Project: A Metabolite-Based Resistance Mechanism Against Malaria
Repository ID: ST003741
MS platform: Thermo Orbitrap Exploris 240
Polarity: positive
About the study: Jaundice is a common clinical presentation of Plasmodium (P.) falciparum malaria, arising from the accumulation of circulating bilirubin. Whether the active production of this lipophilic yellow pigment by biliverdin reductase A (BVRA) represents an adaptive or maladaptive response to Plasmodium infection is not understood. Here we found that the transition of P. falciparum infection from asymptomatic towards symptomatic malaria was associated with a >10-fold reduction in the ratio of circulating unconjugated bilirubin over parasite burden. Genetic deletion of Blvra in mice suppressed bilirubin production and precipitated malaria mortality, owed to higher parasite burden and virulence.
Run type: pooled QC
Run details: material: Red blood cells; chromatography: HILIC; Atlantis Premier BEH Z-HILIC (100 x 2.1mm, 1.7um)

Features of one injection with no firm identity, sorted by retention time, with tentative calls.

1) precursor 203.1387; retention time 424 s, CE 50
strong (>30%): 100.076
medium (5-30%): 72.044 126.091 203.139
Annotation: [M+H]+ of C9H18N2O3; best candidate, uncertain: N-Acetylisoputreanine, CC(=O)NCCCNCCCC(=O)O. Class: Carboxylic acids and derivatives.
Possible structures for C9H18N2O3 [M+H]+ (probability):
N-Acetylisoputreanine, CC(=O)NCCCNCCCC(=O)O: 68%
none of these: 32%
Peak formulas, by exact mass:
m/z 72.044 C3H6NO+ loss of C6H13NO2
m/z 100.076 C5H10NO+ loss of C4H9NO2
m/z 126.091 C7H12NO+ loss of C2H7NO2
m/z 203.139 C9H19N2O3+ precursor

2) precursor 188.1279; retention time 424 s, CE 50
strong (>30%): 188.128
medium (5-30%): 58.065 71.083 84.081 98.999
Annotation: C9H18NO3+; most likely C9H17NO3 as [M+H]+. No structure assigned.
Peak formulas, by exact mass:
m/z 58.065 C3H8N+ loss of C6H10O3
m/z 84.081 C5H10N+ loss of C4H8O3
m/z 188.128 C9H18NO3+ precursor

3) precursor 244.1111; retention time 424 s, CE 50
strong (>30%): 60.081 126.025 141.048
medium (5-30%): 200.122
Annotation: Likely S-methyl-ergothioneine, CSc1ncc(CC(C(=O)[O-])[N+](C)(C)C)[nH]1 (C10H17N3O2S, [M+H]+). Class: Carboxylic acids and derivatives.
Possible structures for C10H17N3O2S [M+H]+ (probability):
S-methyl-ergothioneine, CSc1ncc(CC(C(=O)[O-])[N+](C)(C)C)[nH]1: 81%
none of these: 19%
Peak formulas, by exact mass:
m/z 60.081 C3H10N+ protonated trimethylamine
m/z 126.025 C5H6N2S+•
m/z 141.048 C6H9N2S+ loss of C4H9NO2

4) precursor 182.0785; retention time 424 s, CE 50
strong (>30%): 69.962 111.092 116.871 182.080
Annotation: Best ion formula, uncertain: C7H13NNaO3+. This scan alone may not settle the call. Much of the strong signal is not assigned to this ion. The spectrum may be mixed.

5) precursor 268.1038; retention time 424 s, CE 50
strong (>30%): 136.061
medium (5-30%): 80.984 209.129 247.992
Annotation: Best ion formula, uncertain: C10H14N5O4+.
Possible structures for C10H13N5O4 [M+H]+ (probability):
2-(hydroxymethyl)-5-(2-imino-1H-purin-9-yl)oxolane-3,4-diol, N=c1nc2c(c[nH]1)ncn2C1OC(CO)C(O)C1O: 14%
Adenosine, Nc1ncnc2c1ncn2C1OC(CO)C(O)C1O: 5%
none of these: 81%
Peak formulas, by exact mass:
m/z 136.061 C5H6N5+ loss of C5H8O4

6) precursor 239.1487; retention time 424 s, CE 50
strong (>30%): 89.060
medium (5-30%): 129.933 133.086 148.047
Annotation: [M+H]+ of C10H22O6; best candidate, uncertain: pentaethylene glycol, OCCOCCOCCOCCOCCO.
Possible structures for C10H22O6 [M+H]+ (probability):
pentaethylene glycol, OCCOCCOCCOCCOCCO: 60%
none of these: 40%
Peak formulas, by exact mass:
m/z 89.060 C4H9O2+ loss of C6H14O4
m/z 133.086 C6H13O3+ loss of C4H10O3

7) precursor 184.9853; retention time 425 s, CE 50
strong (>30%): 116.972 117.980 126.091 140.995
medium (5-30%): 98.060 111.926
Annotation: Likely inorganic or metal-containing ion. This scan alone may not settle the call.

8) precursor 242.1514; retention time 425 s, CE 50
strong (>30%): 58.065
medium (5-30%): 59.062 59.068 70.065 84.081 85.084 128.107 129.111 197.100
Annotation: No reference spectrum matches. No confident formula. Low-mass fragments fit 128.107 C7H14NO+, 84.081 C5H10N+, 70.065 C4H8N+, 58.065 C3H8N+. The spectrum may be mixed.

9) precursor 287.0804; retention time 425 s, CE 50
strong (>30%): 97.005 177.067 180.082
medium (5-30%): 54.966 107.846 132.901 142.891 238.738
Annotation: C9H21O6P2+; most likely C9H20O6P2 as [M+H]+. No structure assigned. This scan alone may not settle the call.
Possible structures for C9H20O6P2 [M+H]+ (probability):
CCC1(COP(C)(=O)OC)COP(C)(=O)OC1: 37%
none of these: 63%
Peak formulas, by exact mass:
m/z 97.005 CH6O3P+ loss of C8H15O3P
m/z 177.067 C7H14O3P+ loss of C2H7O3P

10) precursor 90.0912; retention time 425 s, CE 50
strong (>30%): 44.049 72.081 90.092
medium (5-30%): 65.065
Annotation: C4H12NO+; most likely C4H11NO as [M+H]+. No structure assigned.
Possible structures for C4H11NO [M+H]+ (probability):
Dimethylethanolamine, CN(C)CCO: 41%
2-(ethylamino)ethanol, CCNCCO: 8%
propan-2-yloxymethanamine, CC(C)OCN: 3%
none of these: 48%
Peak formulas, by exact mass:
m/z 44.049 C2H6N+ loss of C2H6O
m/z 72.081 C4H10N+ loss of H2O
m/z 90.092 C4H12NO+ precursor

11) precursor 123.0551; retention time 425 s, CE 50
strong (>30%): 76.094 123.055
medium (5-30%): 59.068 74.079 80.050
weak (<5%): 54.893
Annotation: Best ion formula, uncertain: C6H7N2O+. Possibly formed in the source. Much of the strong signal is not assigned to this ion. The spectrum may be mixed.

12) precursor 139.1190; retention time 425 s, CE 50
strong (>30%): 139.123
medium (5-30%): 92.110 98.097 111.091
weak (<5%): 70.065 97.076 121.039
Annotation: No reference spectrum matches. No confident formula. The spectrum may be mixed.

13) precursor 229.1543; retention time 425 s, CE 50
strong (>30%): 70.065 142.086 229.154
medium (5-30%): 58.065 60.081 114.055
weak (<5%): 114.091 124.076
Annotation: [M]+ of C11H21N2O3; best candidate, uncertain: Tmap, CC(C(=O)N1CCCC1C(=O)[O-])[N+](C)(C)C.
Possible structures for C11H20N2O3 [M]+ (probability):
Tmap, CC(C(=O)N1CCCC1C(=O)[O-])[N+](C)(C)C: 70%
none of these: 30%
Peak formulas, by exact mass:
m/z 58.065 C3H8N+ loss of C8H13NO3
m/z 60.081 C3H10N+ loss of C8H11NO3
m/z 70.065 C4H8N+ loss of C7H13NO3
m/z 114.055 C5H8NO2+ loss of C6H13NO
m/z 114.091 C6H12NO+ loss of C5H9NO2
m/z 124.076 C7H10NO+ loss of C4H11NO2
m/z 142.086 C7H12NO2+ loss of C4H9NO
m/z 229.154 C11H21N2O3+ precursor

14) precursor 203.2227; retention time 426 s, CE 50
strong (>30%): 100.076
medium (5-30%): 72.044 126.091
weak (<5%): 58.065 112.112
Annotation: Best ion formula, uncertain: C10H27N4+. The spectrum may be mixed.

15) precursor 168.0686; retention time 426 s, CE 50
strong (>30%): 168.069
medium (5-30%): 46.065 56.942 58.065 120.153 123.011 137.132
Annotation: [M+H]+ of C5H13NO3S; best candidate, uncertain: 3-(dimethylamino)propane-1-sulfonic acid, CN(C)CCCS(=O)(=O)O. Class: Organic sulfonic acids and derivatives.
Possible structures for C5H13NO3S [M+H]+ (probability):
3-(dimethylamino)propane-1-sulfonic acid, CN(C)CCCS(=O)(=O)O: 65%
none of these: 35%
Peak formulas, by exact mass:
m/z 46.065 C2H8N+ loss of C3H6O3S
m/z 58.065 C3H8N+ loss of C2H6O3S
m/z 123.011 C3H7O3S+ loss of C2H7N
m/z 168.069 C5H14NO3S+ precursor

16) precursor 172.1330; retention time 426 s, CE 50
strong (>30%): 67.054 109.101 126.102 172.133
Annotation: The ion is C9H18NO2+. Class: Carboxylic acids and derivatives.
Peak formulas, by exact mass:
m/z 67.054 C5H7+ loss of C4H11NO2
m/z 109.101 C8H13+ loss of CH5NO2
m/z 172.133 C9H18NO2+ precursor

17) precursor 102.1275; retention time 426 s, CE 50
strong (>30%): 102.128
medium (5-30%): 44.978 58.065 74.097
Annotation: C6H16N+; most likely C6H15N as [M+H]+. No structure assigned. Class: Organonitrogen compounds.
Possible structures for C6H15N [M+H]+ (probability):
Triethylamine, CCN(CC)CC: 41%
hexylamine, CCCCCCN: 22%
1,3-Dimethylbutylamine, CC(C)CC(C)N: 5%
none of these: 32%
Peak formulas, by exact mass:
m/z 58.065 C3H8N+ loss of C3H8
m/z 74.097 C4H12N+ loss of C2H4
m/z 102.128 C6H16N+ precursor

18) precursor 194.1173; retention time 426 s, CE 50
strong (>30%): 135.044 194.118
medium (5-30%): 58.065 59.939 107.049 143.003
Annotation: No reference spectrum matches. No confident formula. Mass differences fit C3H9N to 135.044. Low-mass fragments fit 107.049 C7H7O+, 58.065 C3H8N+.

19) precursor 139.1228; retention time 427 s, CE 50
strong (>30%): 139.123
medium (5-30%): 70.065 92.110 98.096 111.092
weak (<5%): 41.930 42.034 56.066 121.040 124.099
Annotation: The ion is C8H15N2+.
Peak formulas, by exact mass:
m/z 42.034 C2H4N+ loss of C6H11N
m/z 70.065 C4H8N+ loss of C4H7N
m/z 98.096 C6H12N+ loss of C2H3N
m/z 111.092 C6H11N2+ loss of C2H4
m/z 139.123 C8H15N2+ precursor

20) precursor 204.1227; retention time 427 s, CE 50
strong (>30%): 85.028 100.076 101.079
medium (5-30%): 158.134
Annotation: The ion is C9H18NO4+. The spectrum may be mixed.
Peak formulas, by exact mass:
m/z 85.028 C4H5O2+ loss of C5H13NO2
m/z 100.076 C5H10NO+ loss of C4H8O3

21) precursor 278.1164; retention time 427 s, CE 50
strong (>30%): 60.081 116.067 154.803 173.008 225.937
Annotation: The ion is C10H20N3O4S+. This scan alone may not settle the call. Much of the strong signal is not assigned to this ion.

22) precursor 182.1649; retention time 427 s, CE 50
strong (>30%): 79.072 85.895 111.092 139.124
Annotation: The ion is C10H20N3+. This scan alone may not settle the call. The spectrum may be mixed.

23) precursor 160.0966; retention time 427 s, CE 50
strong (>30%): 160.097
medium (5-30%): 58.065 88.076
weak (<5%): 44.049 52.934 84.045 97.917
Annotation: Likely Betonicine, C[N+]1(C)CC(O)CC1C(=O)[O-] (C7H13NO3, [M+H]+).
Possible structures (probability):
Betonicine, C[N+]1(C)CC(O)CC1C(=O)[O-] as [M+H]+: 86%
4-hydroxy-1,1-dimethyl-3-pyrrolidin-1-iumcarboxylic acid, C[N+]1(C)CC(O)C(C(=O)O)C1 as [M]+: 5%
none of these: 9%
Peak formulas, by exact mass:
m/z 44.049 C2H6N+ loss of C5H8O3
m/z 58.065 C3H8N+ dimethyliminium
m/z 84.045 C4H6NO+ loss of C3H8O2
m/z 88.076 C4H10NO+ loss of C3H4O2
m/z 160.097 C7H14NO3+ precursor

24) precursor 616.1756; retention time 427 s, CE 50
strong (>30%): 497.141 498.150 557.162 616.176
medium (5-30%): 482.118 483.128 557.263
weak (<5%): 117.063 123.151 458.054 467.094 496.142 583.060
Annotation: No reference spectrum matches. Formula candidates: C24H36NNaO14P+, score 0.31.

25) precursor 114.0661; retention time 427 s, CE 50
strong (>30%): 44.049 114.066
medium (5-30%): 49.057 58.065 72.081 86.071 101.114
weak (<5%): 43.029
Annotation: Likely Creatinine, CN1CC(=O)NC1=N (C4H7N3O, [M+H]+). Class: Carboxylic acids and derivatives.
Possible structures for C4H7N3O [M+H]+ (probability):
Creatinine, CN1CC(=O)NC1=N: 86%
none of these: 14%
Peak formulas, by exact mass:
m/z 44.049 C2H6N+ loss of C2H2N2O
m/z 58.065 C3H8N+ loss of CN2O
m/z 86.071 C3H8N3+ loss of CO
m/z 114.066 C4H8N3O+ precursor

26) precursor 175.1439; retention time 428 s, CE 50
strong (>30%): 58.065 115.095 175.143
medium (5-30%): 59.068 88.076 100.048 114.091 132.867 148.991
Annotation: The ion is C8H19N2O2+. The spectrum may be mixed.

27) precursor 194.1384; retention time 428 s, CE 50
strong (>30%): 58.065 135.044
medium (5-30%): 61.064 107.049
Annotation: The ion is C8H20NO4+. This scan alone may not settle the call. Much of the strong signal is not assigned to this ion. The spectrum may be mixed.

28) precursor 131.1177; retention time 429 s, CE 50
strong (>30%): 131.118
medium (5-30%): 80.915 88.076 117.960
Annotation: Best ion formula, uncertain: C6H15N2O+.

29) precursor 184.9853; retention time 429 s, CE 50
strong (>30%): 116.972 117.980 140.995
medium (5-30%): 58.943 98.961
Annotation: Likely inorganic or metal-containing ion.
